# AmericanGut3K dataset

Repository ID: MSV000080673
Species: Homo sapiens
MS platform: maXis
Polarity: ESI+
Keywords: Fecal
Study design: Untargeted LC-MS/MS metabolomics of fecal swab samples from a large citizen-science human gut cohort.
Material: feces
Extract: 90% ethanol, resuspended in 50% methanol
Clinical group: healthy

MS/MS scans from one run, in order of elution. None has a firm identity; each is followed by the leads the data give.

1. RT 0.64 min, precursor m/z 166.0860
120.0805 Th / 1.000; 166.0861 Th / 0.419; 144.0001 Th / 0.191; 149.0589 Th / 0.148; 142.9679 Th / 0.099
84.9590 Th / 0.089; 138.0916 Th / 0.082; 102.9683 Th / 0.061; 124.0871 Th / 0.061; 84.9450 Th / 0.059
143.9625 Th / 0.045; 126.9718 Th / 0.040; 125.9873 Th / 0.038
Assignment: Composition C9H12NO2+; not identified further. This scan alone may not settle the call.
Candidates, with the chance of each: Cinnamic acid, O=C(O)C=Cc1ccccc1 as [M+NH4]+ 0.30 | Phenylalanine, NC(Cc1ccccc1)C(=O)O as [M+H]+ 0.03 | something else 0.67
Peak assignments: 120.0805 = C8H10N+ (CH2O2 lost) | 138.0916 = C8H12NO+ (CO lost) | 149.0589 = C9H9O2+ (NH3 lost) | 166.0861 = C9H12NO2+ precursor

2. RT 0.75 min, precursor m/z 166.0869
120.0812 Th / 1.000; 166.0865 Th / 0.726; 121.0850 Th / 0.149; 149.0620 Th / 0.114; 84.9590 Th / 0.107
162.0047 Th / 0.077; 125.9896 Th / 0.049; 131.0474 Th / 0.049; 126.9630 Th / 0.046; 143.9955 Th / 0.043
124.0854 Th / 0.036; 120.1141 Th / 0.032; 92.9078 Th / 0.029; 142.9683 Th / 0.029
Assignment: Likely Phenylalanine, NC(Cc1ccccc1)C(=O)O (C9H11NO2, [M+H]+). This scan alone may not settle the call.
Candidates for C9H11NO2 [M+H]+, with the chance of each: Phenylalanine, NC(Cc1ccccc1)C(=O)O 0.84 | something else 0.16
Peak assignments: 120.0812 = C8H10N+ phenylalanine immonium | 166.0865 = C9H12NO2+ precursor

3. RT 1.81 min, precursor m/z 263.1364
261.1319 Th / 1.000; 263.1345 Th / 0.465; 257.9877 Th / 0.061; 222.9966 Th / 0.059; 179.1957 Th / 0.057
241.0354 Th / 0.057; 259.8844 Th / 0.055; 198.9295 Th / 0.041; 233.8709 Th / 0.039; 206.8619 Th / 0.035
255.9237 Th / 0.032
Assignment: Ion formula probably C12H20N2NaO3+. Another ion of the same compound would help confirm this.

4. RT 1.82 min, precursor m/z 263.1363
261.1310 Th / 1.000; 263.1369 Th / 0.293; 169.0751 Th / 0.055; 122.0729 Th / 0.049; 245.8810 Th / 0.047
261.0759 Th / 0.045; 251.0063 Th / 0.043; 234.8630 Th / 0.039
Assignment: Ion formula probably C12H20N2NaO3+. Another ion of the same compound would help confirm this.

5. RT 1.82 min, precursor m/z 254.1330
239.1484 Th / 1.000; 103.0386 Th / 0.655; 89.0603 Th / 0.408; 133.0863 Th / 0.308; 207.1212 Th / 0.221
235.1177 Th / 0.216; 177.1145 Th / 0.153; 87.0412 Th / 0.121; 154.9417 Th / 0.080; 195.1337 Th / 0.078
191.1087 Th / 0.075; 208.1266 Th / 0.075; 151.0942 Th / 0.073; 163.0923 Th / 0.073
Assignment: Fragments with one fitting formula: 103.0386 C4H7O3+.

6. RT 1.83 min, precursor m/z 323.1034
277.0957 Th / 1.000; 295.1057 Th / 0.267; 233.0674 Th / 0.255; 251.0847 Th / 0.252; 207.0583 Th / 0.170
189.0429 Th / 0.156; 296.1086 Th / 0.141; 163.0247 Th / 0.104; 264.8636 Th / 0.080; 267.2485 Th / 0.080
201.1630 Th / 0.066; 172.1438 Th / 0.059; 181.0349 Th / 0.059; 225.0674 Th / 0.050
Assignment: Likely formula C18H14N2O4 ([M+H]+, ion C18H15N2O4+). This scan alone may not settle the call.
Peak assignments: 233.0674 = C12H11NO4+• | 277.0957 = C17H13N2O2+ (CH2O2 lost) | 295.1057 = C17H15N2O3+ (CO lost)

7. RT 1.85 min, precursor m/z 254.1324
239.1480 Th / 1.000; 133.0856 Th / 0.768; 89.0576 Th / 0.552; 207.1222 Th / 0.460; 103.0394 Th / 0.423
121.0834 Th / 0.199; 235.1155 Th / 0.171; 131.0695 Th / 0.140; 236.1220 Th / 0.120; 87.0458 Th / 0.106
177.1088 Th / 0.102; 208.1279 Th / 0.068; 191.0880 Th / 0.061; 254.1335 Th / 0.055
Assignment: Neutral losses: H2O to 236.1220.

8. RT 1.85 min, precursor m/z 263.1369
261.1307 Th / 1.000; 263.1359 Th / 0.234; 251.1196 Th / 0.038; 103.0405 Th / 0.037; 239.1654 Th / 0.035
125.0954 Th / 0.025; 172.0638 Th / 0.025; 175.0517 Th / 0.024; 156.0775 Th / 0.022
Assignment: Ion formula probably C12H20N2NaO3+. Another ion of the same compound would help confirm this.

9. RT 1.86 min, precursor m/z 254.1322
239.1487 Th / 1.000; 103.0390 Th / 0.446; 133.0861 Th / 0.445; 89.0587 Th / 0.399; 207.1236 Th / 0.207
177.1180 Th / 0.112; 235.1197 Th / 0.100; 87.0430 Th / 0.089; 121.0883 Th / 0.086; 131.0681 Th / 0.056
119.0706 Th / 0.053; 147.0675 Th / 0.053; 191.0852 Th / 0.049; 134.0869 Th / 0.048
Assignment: Fragments with one fitting formula: 89.0587 C4H9O2+, 87.0430 C4H7O2+. Commonly read as 89.0587 (polyethylene glycol unit), though other structures fit.

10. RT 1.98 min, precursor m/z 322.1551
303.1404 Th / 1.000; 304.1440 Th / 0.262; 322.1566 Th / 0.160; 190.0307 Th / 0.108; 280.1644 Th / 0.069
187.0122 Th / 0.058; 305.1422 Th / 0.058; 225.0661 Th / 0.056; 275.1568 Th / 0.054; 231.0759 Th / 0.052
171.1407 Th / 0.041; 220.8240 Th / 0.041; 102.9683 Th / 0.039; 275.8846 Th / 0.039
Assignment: Ion formula probably C19H20N3O2+. This scan alone may not settle the call.

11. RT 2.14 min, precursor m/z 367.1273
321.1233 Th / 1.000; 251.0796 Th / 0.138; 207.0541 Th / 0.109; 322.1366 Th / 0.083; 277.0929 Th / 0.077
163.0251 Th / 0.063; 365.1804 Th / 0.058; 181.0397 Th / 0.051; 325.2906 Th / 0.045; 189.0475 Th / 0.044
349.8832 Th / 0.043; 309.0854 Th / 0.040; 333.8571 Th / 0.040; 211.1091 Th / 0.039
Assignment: Ion formula probably C20H19N2O5+. This scan alone may not settle the call.
Peak assignments: 207.0541 = C13H7N2O+ (C7H12O4 lost) | 251.0796 = C15H11N2O2+ (C5H8O3 lost) | 309.0854 = C17H13N2O4+ (C3H6O lost) | 321.1233 = C19H17N2O3+ (CH2O2 lost)

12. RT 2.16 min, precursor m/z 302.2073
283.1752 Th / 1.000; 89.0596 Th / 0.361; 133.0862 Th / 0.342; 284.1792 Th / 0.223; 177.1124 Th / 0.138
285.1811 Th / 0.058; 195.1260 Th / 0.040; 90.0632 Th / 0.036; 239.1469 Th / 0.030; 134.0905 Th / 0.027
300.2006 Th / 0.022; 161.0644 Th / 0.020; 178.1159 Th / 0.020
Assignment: Reads as magnesium adduct ion (MgC16H31O2Na+).

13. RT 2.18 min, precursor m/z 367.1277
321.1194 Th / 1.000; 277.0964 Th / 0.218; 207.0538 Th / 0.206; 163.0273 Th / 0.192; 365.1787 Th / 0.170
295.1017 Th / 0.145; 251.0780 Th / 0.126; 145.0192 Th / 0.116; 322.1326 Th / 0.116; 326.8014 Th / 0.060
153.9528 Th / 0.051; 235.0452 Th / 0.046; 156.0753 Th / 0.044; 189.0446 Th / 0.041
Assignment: Ion formula probably C20H19N2O5+. This scan alone may not settle the call.

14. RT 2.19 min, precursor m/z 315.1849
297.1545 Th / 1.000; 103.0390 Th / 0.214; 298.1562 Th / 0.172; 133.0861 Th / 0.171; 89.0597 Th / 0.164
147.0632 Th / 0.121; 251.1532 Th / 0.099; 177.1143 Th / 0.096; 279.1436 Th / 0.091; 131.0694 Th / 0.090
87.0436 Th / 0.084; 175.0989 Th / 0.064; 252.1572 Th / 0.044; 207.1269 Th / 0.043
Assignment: Reads as magnesium adduct ion (MgC15H31O3S+).

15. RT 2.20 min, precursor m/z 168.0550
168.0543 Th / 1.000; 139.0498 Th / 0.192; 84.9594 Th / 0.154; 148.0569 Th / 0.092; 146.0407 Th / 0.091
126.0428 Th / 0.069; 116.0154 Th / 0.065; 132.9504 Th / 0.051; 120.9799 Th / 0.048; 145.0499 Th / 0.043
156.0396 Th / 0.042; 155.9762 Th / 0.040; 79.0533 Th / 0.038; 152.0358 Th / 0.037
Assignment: Fragments with one fitting formula: 79.0533 C6H7+.
